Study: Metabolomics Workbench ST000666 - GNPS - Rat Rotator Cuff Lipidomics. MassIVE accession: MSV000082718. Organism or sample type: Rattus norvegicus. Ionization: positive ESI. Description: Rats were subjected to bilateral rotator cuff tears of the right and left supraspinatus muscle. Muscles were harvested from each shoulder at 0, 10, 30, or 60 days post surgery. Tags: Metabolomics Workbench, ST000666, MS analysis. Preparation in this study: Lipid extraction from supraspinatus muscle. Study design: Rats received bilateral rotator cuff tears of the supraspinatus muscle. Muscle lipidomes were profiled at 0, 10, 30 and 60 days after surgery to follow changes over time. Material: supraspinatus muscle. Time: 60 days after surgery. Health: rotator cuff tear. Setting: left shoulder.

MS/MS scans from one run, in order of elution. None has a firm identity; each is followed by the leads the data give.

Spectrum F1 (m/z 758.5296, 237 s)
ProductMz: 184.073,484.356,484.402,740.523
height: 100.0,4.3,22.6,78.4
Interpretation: Ion formula probably C41H77NO9P+. This ion alone may not settle the call. (p = 0.53).
Annotated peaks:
184.073 C5H15NO4P+
484.356 C27H51NO4P+
484.402 C28H54NO5+
740.523 C41H75NO8P+ loss of H2O

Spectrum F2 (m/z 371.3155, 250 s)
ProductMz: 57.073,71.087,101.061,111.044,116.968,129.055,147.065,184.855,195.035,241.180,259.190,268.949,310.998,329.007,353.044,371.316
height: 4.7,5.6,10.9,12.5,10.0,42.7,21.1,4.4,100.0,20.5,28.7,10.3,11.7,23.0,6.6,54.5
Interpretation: Likely Di(2-ethylhexyl) adipate, CCCCC(CC)COC(=O)CCCCC(=O)OCC(CC)CCCC (C22H42O4, [M+H]+).

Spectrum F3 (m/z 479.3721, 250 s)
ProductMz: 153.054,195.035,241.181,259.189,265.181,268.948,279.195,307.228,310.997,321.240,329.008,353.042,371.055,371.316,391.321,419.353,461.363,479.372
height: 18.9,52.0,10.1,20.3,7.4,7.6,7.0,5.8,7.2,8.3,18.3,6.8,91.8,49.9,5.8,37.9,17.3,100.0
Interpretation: Ion formula C29H51O5+; adduct and structure open. A better scan would help confirm this.
